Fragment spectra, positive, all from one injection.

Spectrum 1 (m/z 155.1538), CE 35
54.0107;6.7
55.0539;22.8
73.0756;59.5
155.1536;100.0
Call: Likely formula C9H18N2 ([M+H]+, ion C9H19N2+). (p = 0.85). Elutes at 2.8 min.
Peaks:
  55.0539 C4H7+ loss of C5H12N2
  73.0756 C3H9N2+ loss of C6H10
  155.1536 precursor

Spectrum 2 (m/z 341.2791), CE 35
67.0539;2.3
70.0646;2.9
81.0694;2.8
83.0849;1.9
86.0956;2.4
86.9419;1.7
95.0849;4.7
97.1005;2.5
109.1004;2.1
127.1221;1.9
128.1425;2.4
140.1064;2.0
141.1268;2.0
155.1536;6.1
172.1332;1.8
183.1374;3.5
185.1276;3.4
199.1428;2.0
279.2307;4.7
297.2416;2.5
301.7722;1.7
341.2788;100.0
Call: Best ion formula, uncertain: C19H37N2O3+. (p = 0.89). Elutes at 2.8 min.
Peaks:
  67.0539 C5H7+
  70.0646 C4H8N+
  81.0694 C6H9+
  83.0849 C6H11+
  86.0956 C5H12N+
  95.0849 C7H11+
  97.1005 C7H13+
  109.1004 C8H13+
  127.1221 C7H15N2+
  128.1425 C8H18N+
  140.1064 C8H14NO+
  141.1268 C9H17O+
  155.1536 C9H19N2+ loss of C10H18O3
  172.1332 C9H18NO2+ loss of C10H19NO
  183.1374 C11H19O2+ loss of C8H18N2O
  185.1276 C9H17N2O2+ loss of C10H20O
  199.1428 C10H19N2O2+ loss of C9H18O
  279.2307 C18H31O2+ loss of CH6N2O
  297.2416 C18H33O3+ loss of CH4N2
  341.2788 precursor

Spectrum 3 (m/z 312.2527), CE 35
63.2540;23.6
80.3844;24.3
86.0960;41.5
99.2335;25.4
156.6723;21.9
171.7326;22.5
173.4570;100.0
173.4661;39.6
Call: Best ion formula, uncertain: C18H34NO3+. A better scan would help confirm this. Some main peaks are unassigned, so the spectrum may be mixed. The spectrum may be mixed. Elutes at 2.8 min.

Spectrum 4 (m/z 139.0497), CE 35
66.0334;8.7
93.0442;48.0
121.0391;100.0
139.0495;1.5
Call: Likely Urocanic acid, O=C(O)C=Cc1cnc[nH]1 or a close isomer (C6H6N2O2, [M+H]+). (p = 0.74). Elutes at 2.8 min.
Candidates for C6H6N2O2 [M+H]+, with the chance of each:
  Urocanic acid, O=C(O)C=Cc1cnc[nH]1: 20%
  something else: 80%
Peaks:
  66.0334 C4H4N+ loss of C2H3NO2
  93.0442 C5H5N2+ loss of CH2O2
  121.0391 C6H5N2O+ loss of H2O
  139.0495 precursor

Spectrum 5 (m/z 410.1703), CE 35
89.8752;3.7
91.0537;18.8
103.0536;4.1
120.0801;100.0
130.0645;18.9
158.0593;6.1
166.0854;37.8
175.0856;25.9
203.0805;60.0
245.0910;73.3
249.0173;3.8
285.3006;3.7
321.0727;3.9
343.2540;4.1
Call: Likely formula C22H23N3O5 ([M+H]+, ion C22H24N3O5+). (p = 0.81). Elutes at 2.8 min.
Candidates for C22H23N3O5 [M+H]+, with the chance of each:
  O=C(CC1NC(=O)C(Cc2ccccc2)NC1=O)NC(Cc1ccccc1)C(=O)O (in silico): 17%
  something else: 83%
Peaks:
  91.0537 C7H7+
  103.0536 C8H7+
  120.0801 C8H10N+
  130.0645 C9H8N+
  158.0593 C10H8NO+
  166.0854 C9H12NO2+
  175.0856 C10H11N2O+
  203.0805 C11H11N2O2+
  245.0910 C13H13N2O3+ loss of C9H11NO2

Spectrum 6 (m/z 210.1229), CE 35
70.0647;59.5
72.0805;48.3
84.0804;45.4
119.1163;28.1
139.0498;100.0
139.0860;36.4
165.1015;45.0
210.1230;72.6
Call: Likely formula C10H15N3O2 ([M+H]+, ion C10H16N3O2+). (p = 0.73). Elutes at 2.9 min.
Peaks:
  70.0647 C4H8N+ loss of C6H8N2O2
  72.0805 C4H10N+ loss of C6H6N2O2
  84.0804 C5H10N+ loss of C5H6N2O2
  139.0498 C6H7N2O2+ loss of C4H9N
  139.0860 C7H11N2O+ loss of C3H5NO
  165.1015 C9H13N2O+ loss of CH3NO
  210.1230 precursor

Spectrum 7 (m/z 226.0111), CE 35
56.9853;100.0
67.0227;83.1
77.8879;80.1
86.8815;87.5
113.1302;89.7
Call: Reads as inorganic or metal-containing ion. (p = 0.65). Elutes at 2.9 min.

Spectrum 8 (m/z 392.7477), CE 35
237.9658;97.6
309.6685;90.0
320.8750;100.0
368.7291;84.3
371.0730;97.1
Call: Reads as inorganic or metal-containing ion. (p = 0.65). Elutes at 2.9 min.

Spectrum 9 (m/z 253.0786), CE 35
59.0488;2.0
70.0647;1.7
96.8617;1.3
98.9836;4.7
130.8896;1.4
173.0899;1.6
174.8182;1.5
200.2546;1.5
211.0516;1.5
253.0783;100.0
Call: The ion is C9H14N2NaO5+. Another ion of the same compound would help confirm this. Elutes at 2.9 min.

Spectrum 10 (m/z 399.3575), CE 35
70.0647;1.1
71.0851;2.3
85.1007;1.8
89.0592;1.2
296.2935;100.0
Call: Likely pendecamaine, CCCCCCCCCCCCCCCC(=O)NCCC[N+](C)(C)CC(=O)[O-] or a close isomer (C23H46N2O3, [M+H]+). (p = 0.81). Elutes at 2.9 min.
Candidates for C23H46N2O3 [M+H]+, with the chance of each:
  pendecamaine, CCCCCCCCCCCCCCCC(=O)NCCC[N+](C)(C)CC(=O)[O-]: 81%
  something else: 19%
Peaks:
  296.2935 C19H38NO+ loss of C4H9NO2

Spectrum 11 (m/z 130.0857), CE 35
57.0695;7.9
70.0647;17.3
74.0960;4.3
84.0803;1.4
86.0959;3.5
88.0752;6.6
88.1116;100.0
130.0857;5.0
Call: Likely formula C6H11NO2 ([M+H]+, ion C6H12NO2+). The spectrum may be mixed. Elutes at 2.9 min.

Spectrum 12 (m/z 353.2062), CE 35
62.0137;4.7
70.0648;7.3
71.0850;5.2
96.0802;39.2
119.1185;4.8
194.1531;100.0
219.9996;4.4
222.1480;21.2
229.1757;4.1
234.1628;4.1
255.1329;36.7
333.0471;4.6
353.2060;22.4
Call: Candidate ion formulas, none certain: C18H29N2O5+, score 0.89. Assuming C18H29N2O5+: assigned ions: 255.1329 C12H19N2O4+, 222.1480 C13H20NO2+, 194.1531 C12H20NO+, 96.0802 C6H10N+, 71.0850 C5H11+, 70.0648 C4H8N+. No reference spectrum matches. Elutes at 2.9 min.

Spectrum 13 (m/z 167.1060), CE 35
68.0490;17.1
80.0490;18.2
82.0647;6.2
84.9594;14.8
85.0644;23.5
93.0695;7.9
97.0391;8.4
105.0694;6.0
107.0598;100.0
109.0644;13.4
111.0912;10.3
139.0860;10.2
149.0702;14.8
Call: Best ion formula, uncertain: C10H15O2+. Some main peaks are unassigned, so the spectrum may be mixed. The spectrum may be mixed. Elutes at 2.9 min.

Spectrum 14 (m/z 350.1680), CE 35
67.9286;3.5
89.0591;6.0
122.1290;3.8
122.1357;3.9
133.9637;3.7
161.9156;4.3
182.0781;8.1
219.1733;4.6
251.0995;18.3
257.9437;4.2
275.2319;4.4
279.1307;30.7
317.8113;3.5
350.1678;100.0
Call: Likely formula C15H25N3O5 ([M+Na]+, ion C15H25N3NaO5+). Another ion of the same compound would help confirm this. (p = 0.88). Elutes at 3.0 min.
Peaks:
  89.0591 C4H9O2+
  182.0781 C7H13NNaO3+ loss of C8H12N2O2
  251.0995 C10H16N2NaO4+ loss of C5H9NO
  279.1307 C12H20N2NaO4+ loss of C3H5NO
  350.1678 precursor

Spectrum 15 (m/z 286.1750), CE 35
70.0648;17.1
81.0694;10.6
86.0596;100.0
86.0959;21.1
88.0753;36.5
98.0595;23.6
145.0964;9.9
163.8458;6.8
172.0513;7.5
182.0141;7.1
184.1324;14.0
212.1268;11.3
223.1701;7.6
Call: Likely formula C13H23N3O4 ([M+H]+, ion C13H24N3O4+). (p = 0.75). Elutes at 3.0 min.
Peaks:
  70.0648 C4H8N+
  81.0694 C6H9+
  86.0596 C4H8NO+
  86.0959 C5H12N+
  88.0753 C4H10NO+ loss of C9H14N2O3
  98.0595 C5H8NO+ loss of C8H16N2O3
  145.0964 C6H13N2O2+ loss of C7H11NO2
  184.1324 C10H18NO2+ loss of C3H6N2O2
  212.1268 C11H18NO3+ loss of C2H6N2O

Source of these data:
Organism or sample type: Homo sapiens
Acquired on: Obitrap ID-X Tribrid
Clinical group: deceased body donor
Method: HILIC, positive ESI, metabolomics
Time: 2-10 days (fresh, pre-placement)
Material: tibial bone
Decomposition stage: Fresh
Data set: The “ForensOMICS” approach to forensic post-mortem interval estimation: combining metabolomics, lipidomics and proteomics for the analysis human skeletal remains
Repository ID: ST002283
